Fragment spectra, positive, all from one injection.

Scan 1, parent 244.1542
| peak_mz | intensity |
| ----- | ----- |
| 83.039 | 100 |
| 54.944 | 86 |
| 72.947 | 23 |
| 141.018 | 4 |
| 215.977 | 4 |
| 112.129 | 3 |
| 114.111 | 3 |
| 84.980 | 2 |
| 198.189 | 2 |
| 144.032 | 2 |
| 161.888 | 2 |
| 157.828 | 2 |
The ion is C12H22NO4+. A better scan would help confirm this. Some main peaks are unassigned, so the spectrum may be mixed. Observed at 3201 s.

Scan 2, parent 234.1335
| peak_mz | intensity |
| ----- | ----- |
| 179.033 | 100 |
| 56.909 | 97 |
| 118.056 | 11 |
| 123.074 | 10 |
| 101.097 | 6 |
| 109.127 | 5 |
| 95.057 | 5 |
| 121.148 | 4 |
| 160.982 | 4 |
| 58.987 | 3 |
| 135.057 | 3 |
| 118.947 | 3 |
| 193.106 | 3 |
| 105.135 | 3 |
Ion formula probably C10H20NO5+. Some main peaks are unassigned, so the spectrum may be mixed. Observed at 3201 s.

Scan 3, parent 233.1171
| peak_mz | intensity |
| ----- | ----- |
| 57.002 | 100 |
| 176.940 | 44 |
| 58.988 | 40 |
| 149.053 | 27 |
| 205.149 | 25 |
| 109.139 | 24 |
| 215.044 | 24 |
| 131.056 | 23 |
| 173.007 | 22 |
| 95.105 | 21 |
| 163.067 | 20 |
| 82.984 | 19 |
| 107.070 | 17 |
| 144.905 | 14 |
Formula: undetermined. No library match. Observed at 3202 s.

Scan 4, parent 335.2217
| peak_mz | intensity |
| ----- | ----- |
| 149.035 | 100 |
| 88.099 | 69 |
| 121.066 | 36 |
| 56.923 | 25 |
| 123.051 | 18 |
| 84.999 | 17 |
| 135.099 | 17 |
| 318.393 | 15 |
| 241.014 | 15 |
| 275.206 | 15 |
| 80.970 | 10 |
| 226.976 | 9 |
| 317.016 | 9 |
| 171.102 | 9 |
Ion formula probably C20H31O4+. Observed at 3202 s.

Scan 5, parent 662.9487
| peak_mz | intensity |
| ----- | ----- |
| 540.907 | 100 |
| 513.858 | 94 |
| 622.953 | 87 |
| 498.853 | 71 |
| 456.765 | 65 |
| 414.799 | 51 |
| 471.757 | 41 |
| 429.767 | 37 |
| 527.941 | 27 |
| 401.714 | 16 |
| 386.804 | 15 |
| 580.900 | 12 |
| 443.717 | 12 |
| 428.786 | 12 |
Likely inorganic or metal-containing ion. Observed at 3202 s.

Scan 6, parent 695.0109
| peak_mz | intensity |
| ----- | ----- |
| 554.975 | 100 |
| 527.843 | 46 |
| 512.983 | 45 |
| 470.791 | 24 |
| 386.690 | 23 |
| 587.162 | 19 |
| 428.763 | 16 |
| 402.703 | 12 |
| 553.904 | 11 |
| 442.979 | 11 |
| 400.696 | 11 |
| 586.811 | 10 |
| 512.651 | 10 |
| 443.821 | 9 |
Likely inorganic or metal-containing ion. Observed at 3202 s.

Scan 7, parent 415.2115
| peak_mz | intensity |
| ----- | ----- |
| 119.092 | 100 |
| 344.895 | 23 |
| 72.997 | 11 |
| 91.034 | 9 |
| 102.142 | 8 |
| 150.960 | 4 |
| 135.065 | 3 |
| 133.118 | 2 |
Ion formula probably C24H31O6+. A better scan would help confirm this. Observed at 3202 s.

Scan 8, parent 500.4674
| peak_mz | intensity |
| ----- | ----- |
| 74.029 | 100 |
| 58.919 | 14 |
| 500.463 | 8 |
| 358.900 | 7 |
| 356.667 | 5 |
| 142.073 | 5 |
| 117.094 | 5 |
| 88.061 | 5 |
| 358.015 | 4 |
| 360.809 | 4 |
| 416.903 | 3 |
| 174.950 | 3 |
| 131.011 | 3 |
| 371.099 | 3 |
Ion formula probably C30H62NO4+. A better scan would help confirm this. Some main peaks are unassigned, so the spectrum may be mixed. Observed at 3203 s.

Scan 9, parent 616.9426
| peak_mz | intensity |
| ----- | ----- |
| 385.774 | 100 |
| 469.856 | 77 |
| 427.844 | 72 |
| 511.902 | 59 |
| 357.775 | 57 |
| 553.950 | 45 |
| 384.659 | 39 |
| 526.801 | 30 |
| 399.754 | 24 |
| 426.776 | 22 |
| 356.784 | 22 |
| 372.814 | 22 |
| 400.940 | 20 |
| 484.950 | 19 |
Likely inorganic or metal-containing ion. Observed at 3203 s.

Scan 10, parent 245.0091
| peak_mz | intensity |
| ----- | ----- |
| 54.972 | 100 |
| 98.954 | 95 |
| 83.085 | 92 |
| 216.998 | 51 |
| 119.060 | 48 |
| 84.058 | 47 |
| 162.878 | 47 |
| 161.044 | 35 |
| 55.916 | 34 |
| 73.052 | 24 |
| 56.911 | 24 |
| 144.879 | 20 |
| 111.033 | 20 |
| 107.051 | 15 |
Formula: undetermined. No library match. Observed at 3203 s.

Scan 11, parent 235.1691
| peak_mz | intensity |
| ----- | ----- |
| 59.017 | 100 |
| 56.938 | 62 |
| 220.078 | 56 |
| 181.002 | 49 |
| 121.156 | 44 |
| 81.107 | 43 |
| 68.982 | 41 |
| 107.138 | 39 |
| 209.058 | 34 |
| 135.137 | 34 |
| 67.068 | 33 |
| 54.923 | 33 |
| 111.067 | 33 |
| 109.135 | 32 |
Ion formula probably C15H23O2+. Some main peaks are unassigned, so the spectrum may be mixed. Observed at 3203 s.

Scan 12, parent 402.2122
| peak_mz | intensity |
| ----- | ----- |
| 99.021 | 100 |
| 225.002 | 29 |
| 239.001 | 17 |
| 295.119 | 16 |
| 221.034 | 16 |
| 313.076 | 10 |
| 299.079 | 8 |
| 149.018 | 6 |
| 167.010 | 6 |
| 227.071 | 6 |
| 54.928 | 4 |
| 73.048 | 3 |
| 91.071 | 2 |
Likely siloxane background ion. A better scan would help confirm this. Observed at 3203 s.

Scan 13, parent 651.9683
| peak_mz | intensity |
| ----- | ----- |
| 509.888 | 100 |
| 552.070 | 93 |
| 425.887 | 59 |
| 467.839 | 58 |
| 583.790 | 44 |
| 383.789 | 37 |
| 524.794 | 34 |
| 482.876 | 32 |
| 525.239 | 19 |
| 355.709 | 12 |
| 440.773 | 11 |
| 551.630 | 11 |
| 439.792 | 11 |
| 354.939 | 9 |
Likely inorganic or metal-containing ion. Observed at 3203 s.

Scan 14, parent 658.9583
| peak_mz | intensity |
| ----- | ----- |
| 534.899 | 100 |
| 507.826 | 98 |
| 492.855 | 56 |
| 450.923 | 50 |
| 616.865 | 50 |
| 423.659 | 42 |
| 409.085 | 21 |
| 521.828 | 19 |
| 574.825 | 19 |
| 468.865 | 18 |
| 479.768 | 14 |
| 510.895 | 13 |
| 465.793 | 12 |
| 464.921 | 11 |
Likely inorganic or metal-containing ion. Observed at 3203 s.

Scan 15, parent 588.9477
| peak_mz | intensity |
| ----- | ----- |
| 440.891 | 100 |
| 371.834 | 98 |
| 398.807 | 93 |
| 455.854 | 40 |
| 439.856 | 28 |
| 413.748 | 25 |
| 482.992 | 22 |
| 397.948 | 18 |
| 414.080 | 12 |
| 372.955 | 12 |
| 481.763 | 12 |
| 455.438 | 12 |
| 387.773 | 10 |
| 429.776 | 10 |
Likely inorganic or metal-containing ion. Observed at 3203 s.

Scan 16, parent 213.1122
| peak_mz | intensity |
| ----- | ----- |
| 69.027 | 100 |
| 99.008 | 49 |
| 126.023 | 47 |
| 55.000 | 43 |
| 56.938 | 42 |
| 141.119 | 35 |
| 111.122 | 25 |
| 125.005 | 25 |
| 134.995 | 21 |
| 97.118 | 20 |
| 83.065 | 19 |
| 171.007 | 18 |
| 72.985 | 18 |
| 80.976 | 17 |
Formula: undetermined. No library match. Observed at 3203 s.

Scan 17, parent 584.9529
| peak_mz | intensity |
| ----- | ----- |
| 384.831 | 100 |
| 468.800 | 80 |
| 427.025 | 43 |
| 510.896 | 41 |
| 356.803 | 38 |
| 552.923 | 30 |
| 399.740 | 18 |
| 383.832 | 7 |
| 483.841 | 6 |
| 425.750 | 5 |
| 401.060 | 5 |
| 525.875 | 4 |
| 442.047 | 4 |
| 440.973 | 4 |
Likely inorganic or metal-containing ion. Observed at 3203 s.

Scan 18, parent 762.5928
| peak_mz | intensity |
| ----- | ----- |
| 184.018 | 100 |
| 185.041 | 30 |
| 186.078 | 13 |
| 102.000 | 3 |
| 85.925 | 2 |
Ion formula probably C42H83NO8P+. The selected precursor is its M+2 isotope peak. Observed at 3203 s.

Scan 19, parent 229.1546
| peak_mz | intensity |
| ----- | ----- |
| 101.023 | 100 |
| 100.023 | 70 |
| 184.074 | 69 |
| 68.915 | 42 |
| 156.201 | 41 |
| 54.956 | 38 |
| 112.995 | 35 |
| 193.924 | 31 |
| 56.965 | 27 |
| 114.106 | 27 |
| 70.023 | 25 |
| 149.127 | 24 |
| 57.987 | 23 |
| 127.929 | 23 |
Formula: undetermined. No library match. Observed at 3204 s.

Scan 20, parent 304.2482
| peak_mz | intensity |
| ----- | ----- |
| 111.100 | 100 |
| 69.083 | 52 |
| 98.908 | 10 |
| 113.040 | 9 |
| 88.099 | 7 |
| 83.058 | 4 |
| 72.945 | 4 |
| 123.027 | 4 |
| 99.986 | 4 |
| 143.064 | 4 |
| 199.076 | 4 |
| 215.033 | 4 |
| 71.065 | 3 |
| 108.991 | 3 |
Ion formula probably C16H34NO4+. Some main peaks are unassigned, so the spectrum may be mixed. Observed at 3204 s.

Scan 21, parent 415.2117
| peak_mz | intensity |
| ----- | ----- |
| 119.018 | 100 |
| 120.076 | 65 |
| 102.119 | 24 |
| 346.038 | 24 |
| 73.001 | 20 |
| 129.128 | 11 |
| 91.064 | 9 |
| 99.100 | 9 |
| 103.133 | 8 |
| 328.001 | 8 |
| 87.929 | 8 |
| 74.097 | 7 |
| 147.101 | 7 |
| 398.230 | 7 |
Ion formula probably C24H31O6+. A better scan would help confirm this. Some main peaks are unassigned, so the spectrum may be mixed. Observed at 3204 s.

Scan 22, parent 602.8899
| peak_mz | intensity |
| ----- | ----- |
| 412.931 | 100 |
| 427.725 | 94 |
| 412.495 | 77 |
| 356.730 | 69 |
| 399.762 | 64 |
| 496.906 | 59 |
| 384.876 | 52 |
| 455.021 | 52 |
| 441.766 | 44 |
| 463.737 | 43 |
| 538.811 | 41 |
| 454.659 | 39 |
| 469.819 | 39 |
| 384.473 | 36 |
Likely inorganic or metal-containing ion. Observed at 3204 s.

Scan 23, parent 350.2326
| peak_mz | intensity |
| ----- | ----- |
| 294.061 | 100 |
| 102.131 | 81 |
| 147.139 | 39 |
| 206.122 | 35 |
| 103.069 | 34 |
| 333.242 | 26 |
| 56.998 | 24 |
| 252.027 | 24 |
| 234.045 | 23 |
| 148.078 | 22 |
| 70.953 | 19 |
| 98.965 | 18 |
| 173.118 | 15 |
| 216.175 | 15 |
Ion formula probably C20H32NO4+. Some main peaks are unassigned, so the spectrum may be mixed. Observed at 3204 s.

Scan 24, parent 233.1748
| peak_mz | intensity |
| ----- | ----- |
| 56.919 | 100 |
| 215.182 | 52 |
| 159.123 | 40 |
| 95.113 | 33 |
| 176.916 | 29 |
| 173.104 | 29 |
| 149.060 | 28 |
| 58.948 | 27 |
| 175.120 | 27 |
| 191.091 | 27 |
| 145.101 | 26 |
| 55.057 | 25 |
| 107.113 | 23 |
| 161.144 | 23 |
Formula: undetermined. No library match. Observed at 3204 s.

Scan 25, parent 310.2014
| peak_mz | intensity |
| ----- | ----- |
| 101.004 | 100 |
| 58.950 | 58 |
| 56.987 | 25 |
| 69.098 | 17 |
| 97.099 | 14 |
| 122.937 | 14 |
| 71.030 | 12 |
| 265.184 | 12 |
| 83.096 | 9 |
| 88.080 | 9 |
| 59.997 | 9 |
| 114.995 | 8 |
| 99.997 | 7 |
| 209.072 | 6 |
Ion formula probably C17H28NO4+. Some main peaks are unassigned, so the spectrum may be mixed. Observed at 3204 s.

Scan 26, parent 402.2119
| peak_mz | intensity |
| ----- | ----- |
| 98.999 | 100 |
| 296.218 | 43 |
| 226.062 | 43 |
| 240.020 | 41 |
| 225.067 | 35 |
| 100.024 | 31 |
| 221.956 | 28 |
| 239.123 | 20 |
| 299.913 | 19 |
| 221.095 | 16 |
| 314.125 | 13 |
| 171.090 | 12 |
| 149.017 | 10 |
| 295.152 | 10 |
Likely siloxane background ion. A better scan would help confirm this. Observed at 3205 s.

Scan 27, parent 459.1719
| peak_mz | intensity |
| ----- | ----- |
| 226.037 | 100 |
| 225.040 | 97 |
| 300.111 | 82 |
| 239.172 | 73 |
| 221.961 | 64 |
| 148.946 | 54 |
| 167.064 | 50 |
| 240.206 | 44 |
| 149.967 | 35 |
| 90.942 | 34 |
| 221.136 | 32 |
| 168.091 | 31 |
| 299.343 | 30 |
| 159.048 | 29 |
Formula: undetermined. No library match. Observed at 3205 s.

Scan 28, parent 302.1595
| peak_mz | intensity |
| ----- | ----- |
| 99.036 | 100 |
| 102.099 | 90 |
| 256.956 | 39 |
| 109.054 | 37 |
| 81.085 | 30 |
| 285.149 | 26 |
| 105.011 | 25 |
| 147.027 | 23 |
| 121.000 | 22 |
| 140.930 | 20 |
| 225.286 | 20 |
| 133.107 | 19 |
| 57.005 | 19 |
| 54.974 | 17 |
Ion formula probably C14H24NO6+. A better scan would help confirm this. Some main peaks are unassigned, so the spectrum may be mixed. Observed at 3205 s.

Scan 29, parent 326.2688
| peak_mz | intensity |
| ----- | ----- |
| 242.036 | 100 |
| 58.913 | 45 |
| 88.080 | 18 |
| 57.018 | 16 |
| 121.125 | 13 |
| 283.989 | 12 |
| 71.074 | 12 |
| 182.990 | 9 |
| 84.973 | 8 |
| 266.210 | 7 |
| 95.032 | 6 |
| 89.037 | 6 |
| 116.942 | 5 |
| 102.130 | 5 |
Ion formula probably C19H36NO3+. Some main peaks are unassigned, so the spectrum may be mixed. Observed at 3205 s.

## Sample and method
Source: Homo sapiens
Mass spectrometer: Orbitrap Eclipse
Preparation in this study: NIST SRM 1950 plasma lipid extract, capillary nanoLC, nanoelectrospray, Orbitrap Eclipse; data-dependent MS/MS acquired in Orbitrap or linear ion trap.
Method: MS/MS in quadrupole linear ion trap
Material: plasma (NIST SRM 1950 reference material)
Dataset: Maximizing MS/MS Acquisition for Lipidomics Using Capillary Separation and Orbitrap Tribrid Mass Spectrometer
